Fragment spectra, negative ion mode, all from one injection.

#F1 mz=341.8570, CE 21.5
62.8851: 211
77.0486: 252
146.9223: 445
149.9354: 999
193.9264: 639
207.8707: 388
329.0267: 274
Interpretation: Likely inorganic or metal-containing ion. Retention time: 600 s.

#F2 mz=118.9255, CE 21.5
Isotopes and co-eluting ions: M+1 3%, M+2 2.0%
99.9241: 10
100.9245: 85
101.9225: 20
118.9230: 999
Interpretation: Likely inorganic or metal-containing ion. Retention time: 601 s.

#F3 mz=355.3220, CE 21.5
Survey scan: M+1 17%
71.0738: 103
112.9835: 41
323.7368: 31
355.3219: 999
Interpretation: Ion formula C22H43O3-; adduct and structure open. This scan alone may not settle the call. Retention time: 602 s.

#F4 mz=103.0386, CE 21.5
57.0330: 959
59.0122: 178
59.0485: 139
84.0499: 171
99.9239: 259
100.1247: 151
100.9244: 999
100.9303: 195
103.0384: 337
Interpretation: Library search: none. Formula: undetermined. Neutral losses: CH2O2 to 57.0330. The spectrum may be mixed. Retention time: 602 s.

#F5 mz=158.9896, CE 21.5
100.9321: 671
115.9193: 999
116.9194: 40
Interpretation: Likely inorganic or metal-containing ion. The spectrum may be mixed. Retention time: 603 s.

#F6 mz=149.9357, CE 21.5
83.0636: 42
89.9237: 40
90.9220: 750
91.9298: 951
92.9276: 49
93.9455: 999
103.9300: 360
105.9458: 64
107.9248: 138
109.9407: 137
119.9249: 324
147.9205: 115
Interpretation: Likely inorganic or metal-containing ion. Retention time: 603 s.

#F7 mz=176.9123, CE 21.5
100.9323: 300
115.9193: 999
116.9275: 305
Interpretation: Likely inorganic or metal-containing ion. This scan alone may not settle the call. Retention time: 603 s.

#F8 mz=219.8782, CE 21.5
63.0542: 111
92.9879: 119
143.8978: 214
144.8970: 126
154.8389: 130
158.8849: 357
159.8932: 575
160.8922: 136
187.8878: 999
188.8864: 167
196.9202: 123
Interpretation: Likely inorganic or metal-containing ion. Retention time: 603 s.

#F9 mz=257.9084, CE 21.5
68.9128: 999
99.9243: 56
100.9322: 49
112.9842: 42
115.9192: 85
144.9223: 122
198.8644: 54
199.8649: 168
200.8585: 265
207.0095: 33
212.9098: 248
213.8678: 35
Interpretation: Likely inorganic or metal-containing ion. Retention time: 604 s.

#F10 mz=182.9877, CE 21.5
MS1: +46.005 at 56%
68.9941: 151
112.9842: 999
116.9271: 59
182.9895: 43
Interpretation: Likely inorganic or metal-containing ion. Retention time: 604 s.

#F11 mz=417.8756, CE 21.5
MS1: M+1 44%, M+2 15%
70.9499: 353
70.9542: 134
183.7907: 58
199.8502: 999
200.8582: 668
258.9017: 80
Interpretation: Likely inorganic or metal-containing ion. This scan alone may not settle the call. Retention time: 605 s.

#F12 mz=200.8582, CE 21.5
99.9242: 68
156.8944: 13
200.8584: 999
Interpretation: Likely inorganic or metal-containing ion. This scan alone may not settle the call. Retention time: 606 s.

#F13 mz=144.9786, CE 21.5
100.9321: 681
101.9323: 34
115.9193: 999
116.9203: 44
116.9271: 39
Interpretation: Likely inorganic or metal-containing ion. The spectrum may be mixed. Retention time: 606 s.

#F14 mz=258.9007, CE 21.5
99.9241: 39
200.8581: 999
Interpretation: Likely inorganic or metal-containing ion. This scan alone may not settle the call. Retention time: 607 s.

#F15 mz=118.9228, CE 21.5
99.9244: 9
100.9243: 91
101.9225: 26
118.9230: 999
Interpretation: Likely inorganic or metal-containing ion. Retention time: 607 s.

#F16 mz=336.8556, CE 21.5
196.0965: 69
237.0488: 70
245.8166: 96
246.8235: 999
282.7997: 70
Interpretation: Likely inorganic or metal-containing ion. Retention time: 607 s.

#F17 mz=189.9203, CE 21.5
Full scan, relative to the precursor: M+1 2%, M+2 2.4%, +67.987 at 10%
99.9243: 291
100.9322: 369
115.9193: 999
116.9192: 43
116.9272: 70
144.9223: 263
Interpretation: Likely inorganic or metal-containing ion. Retention time: 608 s.

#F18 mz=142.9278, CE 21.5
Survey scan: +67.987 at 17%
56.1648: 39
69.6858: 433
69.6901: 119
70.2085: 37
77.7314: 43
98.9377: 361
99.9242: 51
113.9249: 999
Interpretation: Likely inorganic or metal-containing ion. Retention time: 608 s.

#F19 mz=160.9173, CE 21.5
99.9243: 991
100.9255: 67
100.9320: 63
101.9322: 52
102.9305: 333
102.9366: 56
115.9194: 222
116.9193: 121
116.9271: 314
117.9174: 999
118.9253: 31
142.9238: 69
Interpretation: Likely inorganic or metal-containing ion. The spectrum may be mixed. Retention time: 608 s.

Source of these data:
Species: Solanum lycopersicum
Acquired on: Thermo Q Exactive Plus Orbitrap
Preparation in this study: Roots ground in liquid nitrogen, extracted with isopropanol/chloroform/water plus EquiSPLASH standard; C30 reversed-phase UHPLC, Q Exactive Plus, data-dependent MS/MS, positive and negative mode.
This injection: treatment: control (no waterlogging); strain: Moneymaker; method: C30 reversed phase, negative mode; extract: isopropanol/chloroform/methanol lipid extraction; material: roots
Title: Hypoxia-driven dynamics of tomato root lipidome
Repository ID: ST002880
